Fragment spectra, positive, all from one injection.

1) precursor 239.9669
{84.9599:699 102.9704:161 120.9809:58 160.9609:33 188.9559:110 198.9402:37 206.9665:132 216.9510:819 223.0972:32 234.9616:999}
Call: Reads as inorganic or metal-containing ion. Confidence 0.80. Retention time: 0.6 min.

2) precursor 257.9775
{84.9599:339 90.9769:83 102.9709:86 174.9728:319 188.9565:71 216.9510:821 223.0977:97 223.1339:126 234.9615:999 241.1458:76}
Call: Reads as inorganic or metal-containing ion. Confidence 0.80. Retention time: 0.6 min.

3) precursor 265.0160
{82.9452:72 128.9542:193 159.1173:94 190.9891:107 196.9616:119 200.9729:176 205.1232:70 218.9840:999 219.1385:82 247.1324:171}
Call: Reads as inorganic or metal-containing ion. A better scan would help confirm this. Confidence 0.78. Retention time: 0.6 min.

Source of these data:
Source given for the study: environmental samples
Instrument: Q Exactive
Study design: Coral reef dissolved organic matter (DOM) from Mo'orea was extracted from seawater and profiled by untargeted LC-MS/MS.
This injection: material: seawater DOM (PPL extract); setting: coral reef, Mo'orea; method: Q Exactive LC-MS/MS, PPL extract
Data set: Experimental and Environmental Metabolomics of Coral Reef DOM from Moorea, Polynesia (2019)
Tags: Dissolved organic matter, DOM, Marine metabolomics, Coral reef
